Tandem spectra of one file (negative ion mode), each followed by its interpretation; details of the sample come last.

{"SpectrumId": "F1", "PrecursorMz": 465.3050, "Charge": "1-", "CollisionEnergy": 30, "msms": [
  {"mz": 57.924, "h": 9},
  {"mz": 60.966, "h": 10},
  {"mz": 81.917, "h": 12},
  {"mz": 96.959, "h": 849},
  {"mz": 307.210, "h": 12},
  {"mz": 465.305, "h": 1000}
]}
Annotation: Ion formula C27H45O4S-; adduct and structure open. Retention time: 22.5 min.

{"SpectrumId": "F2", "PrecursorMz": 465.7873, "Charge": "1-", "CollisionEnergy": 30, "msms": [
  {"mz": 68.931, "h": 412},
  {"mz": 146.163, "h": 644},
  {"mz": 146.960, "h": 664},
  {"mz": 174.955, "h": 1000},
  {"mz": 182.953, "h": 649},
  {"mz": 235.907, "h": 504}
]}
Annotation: Likely inorganic or metal-containing ion. Confidence 0.65. Retention time: 18.3 min.

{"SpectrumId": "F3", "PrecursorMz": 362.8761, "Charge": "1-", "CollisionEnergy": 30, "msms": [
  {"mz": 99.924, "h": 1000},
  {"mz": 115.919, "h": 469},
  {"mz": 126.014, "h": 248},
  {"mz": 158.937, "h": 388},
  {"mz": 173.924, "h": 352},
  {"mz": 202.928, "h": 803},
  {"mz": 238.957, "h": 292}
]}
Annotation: Likely inorganic or metal-containing ion. Confidence 0.80. Retention time: 28.8 min.

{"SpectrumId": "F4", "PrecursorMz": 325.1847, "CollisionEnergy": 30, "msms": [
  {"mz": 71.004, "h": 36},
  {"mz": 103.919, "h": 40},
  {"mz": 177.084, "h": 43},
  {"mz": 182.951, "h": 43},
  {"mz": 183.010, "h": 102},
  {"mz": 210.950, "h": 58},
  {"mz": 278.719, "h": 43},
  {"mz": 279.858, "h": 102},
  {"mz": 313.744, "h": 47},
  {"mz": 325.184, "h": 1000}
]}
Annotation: Best ion formula, uncertain: C18H29O3S-. The call may need more than this one scan. Retention time: 26.1 min.

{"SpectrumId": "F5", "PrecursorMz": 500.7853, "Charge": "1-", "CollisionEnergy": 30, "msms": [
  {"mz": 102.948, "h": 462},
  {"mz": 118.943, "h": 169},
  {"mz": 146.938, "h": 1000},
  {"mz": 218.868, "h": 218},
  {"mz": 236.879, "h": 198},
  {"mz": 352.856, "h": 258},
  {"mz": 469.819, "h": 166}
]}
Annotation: Likely inorganic or metal-containing ion. Confidence 0.80. Retention time: 16.5 min.

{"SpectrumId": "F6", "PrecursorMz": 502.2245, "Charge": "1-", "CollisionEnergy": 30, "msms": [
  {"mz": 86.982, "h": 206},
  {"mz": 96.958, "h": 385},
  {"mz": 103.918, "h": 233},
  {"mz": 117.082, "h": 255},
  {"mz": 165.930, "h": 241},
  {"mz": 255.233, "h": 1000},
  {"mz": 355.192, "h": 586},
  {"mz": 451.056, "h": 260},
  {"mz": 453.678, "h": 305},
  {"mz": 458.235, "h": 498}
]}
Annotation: Neutral losses: CO2 to 458.235. Tentative formulas, best first: C30H32NO6- (score 0.20, explains 38%). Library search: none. Retention time: 17.3 min.

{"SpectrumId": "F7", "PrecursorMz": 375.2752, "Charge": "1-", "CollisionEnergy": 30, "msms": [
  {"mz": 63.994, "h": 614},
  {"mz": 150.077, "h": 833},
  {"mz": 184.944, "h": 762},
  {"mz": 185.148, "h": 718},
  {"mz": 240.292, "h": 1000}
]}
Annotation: Best ion formula, uncertain: C20H39O6-. Much of the strong signal is not assigned to this ion. Retention time: 18.4 min.

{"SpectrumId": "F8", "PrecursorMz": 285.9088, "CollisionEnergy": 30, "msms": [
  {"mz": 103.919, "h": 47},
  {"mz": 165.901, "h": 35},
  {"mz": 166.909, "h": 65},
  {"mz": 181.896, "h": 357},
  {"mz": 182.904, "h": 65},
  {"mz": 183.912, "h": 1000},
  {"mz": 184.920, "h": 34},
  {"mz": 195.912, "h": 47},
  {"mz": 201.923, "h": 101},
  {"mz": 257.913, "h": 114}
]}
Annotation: Likely inorganic or metal-containing ion. Confidence 0.80. Retention time: 23.3 min.

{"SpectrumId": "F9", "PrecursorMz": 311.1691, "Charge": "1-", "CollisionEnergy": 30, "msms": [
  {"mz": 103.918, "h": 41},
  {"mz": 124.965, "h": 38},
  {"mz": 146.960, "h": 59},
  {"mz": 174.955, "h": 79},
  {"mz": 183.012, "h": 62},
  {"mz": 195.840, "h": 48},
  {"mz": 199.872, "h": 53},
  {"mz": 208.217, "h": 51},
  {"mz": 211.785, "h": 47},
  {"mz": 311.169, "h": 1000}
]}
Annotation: Best ion formula, uncertain: C17H27O3S-. The call may need more than this one scan. Retention time: 17.2 min.

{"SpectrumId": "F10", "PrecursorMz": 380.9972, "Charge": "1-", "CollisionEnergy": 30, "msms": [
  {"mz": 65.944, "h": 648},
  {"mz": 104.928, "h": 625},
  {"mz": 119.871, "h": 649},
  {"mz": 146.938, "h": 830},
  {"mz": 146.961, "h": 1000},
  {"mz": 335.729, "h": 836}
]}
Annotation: Likely inorganic or metal-containing ion. Confidence 0.65. Retention time: 21.0 min.

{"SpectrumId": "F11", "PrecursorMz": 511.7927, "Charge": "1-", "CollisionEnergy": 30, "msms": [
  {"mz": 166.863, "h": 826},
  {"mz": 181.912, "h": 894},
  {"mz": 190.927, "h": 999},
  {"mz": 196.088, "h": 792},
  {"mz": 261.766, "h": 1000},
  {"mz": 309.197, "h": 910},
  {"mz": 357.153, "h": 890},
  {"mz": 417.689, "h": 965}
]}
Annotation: Likely inorganic or metal-containing ion. Confidence 0.65. Retention time: 29.4 min.

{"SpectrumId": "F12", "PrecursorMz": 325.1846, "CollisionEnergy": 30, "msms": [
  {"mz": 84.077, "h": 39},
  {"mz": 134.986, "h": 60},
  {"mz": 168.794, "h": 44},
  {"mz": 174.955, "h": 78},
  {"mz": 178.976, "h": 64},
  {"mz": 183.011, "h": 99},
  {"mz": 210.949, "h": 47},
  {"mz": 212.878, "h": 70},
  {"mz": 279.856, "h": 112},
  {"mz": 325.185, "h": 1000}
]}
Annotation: Best ion formula, uncertain: C18H29O3S-. The call may need more than this one scan. Retention time: 18.2 min.

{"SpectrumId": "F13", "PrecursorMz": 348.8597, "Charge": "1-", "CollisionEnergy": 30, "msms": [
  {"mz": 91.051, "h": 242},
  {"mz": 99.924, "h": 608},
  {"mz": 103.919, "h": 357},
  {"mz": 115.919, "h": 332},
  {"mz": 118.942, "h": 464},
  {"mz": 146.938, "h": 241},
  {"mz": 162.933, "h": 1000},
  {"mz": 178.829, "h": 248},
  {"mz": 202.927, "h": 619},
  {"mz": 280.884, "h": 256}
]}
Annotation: Likely inorganic or metal-containing ion. Confidence 0.80. Retention time: 20.5 min.

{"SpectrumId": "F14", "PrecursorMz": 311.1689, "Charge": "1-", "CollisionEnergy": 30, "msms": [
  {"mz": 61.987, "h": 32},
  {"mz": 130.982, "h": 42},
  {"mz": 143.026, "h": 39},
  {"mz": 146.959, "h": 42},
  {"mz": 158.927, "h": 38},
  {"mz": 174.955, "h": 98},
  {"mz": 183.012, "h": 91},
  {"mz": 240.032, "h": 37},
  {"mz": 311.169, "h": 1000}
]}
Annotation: Best ion formula, uncertain: C17H27O3S-. The call may need more than this one scan. Retention time: 21.7 min.

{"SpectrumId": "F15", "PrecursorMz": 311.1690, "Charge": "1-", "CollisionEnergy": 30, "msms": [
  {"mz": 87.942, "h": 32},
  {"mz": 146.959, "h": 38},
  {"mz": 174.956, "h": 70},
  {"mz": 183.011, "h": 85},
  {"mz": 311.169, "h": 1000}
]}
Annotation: Best ion formula, uncertain: C17H27O3S-. The call may need more than this one scan. Retention time: 26.4 min.

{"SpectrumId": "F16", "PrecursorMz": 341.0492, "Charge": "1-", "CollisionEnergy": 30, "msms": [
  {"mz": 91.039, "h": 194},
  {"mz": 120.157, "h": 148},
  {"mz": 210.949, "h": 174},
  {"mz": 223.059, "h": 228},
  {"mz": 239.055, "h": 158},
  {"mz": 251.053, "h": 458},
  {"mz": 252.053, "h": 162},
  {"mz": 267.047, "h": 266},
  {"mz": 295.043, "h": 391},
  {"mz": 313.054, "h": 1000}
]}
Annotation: Neutral losses: CO to 313.054, CH2O2 to 295.043. No formula scored well. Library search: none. Retention time: 28.0 min.

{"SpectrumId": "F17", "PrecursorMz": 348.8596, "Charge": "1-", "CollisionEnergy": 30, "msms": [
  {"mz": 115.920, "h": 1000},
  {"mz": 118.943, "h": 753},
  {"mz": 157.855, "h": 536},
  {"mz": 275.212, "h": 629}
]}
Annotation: Likely inorganic or metal-containing ion. Confidence 0.65. Retention time: 26.1 min.

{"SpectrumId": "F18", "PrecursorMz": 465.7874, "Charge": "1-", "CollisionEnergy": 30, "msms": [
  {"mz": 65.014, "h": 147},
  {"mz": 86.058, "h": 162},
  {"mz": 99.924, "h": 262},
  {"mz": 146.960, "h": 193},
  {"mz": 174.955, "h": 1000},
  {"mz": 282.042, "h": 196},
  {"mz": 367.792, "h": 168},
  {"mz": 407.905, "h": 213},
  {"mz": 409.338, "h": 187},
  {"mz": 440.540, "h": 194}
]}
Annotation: Likely inorganic or metal-containing ion. Confidence 0.65. Retention time: 15.8 min.

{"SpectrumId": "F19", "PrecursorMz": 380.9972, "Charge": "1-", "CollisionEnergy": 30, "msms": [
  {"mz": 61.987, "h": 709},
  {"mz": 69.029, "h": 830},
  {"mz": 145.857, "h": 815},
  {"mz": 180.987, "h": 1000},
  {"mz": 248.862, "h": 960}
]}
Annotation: Likely inorganic or metal-containing ion. Confidence 0.65. Retention time: 27.3 min.

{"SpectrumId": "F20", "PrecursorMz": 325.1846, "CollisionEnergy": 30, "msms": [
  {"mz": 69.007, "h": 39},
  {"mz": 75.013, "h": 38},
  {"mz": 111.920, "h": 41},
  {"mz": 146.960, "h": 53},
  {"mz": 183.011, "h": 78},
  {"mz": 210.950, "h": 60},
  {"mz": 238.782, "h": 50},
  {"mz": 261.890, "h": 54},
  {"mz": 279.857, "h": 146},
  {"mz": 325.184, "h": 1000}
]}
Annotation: Best ion formula, uncertain: C18H29O3S-. The call may need more than this one scan. Retention time: 23.2 min.

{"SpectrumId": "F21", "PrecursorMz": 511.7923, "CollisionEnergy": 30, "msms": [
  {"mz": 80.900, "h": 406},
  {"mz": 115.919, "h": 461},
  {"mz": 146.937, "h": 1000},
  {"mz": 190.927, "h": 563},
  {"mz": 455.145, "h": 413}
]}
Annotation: Likely inorganic or metal-containing ion. Confidence 0.65. Retention time: 19.1 min.

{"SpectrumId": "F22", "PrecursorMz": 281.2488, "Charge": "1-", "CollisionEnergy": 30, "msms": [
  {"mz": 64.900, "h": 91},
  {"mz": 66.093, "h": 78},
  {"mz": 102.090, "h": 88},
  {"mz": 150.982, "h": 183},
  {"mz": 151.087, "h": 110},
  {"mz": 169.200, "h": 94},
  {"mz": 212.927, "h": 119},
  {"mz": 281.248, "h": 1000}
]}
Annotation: Best ion formula, uncertain: C18H33O2-. Retention time: 22.3 min.

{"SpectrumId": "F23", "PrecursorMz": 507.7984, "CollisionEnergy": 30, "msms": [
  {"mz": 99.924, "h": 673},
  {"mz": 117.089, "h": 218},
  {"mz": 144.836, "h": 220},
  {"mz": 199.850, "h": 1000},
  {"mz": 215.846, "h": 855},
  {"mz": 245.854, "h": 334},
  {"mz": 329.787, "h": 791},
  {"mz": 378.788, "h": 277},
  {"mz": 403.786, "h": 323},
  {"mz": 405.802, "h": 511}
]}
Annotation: Likely inorganic or metal-containing ion. Confidence 0.80. Retention time: 22.8 min.

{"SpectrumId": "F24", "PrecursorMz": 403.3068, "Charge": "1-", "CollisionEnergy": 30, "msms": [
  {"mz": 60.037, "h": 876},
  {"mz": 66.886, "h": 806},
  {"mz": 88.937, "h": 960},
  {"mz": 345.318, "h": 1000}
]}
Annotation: Best ion formula, uncertain: C22H43O6-. Much of the strong signal is not assigned to this ion. Retention time: 22.2 min.

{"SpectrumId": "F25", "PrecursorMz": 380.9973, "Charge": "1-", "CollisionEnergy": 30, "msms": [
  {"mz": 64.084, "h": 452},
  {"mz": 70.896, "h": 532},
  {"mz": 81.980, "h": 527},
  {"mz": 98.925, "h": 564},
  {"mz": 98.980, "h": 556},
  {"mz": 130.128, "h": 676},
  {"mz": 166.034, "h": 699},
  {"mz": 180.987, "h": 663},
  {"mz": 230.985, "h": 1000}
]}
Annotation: Likely inorganic or metal-containing ion. Confidence 0.65. Retention time: 31.0 min.

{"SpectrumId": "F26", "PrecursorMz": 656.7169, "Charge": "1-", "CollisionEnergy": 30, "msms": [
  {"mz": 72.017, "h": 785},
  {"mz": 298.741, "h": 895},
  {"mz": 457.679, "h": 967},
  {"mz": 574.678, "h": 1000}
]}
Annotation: Likely inorganic or metal-containing ion. Confidence 0.65. Retention time: 16.0 min.

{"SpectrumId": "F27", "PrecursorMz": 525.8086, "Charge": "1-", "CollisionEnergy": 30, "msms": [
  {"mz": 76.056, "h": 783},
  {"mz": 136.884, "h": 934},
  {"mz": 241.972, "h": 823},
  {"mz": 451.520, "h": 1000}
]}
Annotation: Likely inorganic or metal-containing ion. Confidence 0.65. Retention time: 27.5 min.

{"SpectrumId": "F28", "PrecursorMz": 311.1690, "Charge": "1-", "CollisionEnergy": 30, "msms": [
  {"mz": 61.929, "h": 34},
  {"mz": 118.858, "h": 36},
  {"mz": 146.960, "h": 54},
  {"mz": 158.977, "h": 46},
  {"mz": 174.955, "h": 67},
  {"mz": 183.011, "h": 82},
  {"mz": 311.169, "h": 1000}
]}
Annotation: Best ion formula, uncertain: C17H27O3S-. The call may need more than this one scan. Retention time: 18.9 min.

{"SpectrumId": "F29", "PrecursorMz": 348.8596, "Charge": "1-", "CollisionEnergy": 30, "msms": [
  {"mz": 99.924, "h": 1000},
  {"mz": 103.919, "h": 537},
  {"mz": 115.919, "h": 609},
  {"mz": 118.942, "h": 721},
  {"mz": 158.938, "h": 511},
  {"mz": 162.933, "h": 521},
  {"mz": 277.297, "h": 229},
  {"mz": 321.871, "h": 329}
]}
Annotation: Likely inorganic or metal-containing ion. Confidence 0.80. Retention time: 17.8 min.

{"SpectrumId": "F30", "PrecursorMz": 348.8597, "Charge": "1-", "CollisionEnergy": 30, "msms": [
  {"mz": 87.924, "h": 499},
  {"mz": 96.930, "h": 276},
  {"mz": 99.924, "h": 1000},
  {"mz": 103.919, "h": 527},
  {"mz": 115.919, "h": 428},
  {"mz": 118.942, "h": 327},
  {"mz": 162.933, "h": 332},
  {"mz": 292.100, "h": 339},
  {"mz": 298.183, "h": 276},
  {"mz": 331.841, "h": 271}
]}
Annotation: Likely inorganic or metal-containing ion. Confidence 0.65. Retention time: 16.0 min.

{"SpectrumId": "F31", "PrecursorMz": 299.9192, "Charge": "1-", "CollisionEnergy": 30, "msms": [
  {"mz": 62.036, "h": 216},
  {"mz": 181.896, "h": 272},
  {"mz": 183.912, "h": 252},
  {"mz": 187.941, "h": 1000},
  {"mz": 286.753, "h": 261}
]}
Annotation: Likely inorganic or metal-containing ion. Confidence 0.65. Retention time: 18.4 min.

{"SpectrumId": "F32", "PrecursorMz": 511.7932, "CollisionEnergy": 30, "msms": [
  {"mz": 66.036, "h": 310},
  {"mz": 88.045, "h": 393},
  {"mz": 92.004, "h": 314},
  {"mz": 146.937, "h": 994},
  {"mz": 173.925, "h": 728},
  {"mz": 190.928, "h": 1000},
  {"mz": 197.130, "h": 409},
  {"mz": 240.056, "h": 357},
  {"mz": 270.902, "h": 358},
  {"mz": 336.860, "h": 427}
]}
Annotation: Likely inorganic or metal-containing ion. This scan alone may not settle the call. Confidence 0.78. Retention time: 17.8 min.

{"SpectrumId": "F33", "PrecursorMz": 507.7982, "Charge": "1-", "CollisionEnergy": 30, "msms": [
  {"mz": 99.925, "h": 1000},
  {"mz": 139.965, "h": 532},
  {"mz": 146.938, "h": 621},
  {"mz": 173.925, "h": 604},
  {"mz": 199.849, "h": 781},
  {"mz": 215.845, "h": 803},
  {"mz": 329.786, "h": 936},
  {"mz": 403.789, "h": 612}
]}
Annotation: Likely inorganic or metal-containing ion. Confidence 0.80. Retention time: 15.8 min.

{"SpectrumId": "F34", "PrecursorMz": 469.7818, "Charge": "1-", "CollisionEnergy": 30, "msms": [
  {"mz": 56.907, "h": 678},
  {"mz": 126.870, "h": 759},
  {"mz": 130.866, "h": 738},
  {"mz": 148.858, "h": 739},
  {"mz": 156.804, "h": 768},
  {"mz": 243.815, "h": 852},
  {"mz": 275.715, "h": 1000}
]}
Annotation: Likely inorganic or metal-containing ion. Confidence 0.65. Retention time: 27.4 min.

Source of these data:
Study organism: Reticulitermes speratus
MS platform: Q Exactive
Sample metadata: organism: Reticulitermes speratus; isolate: KF_MT552; tissue: King food
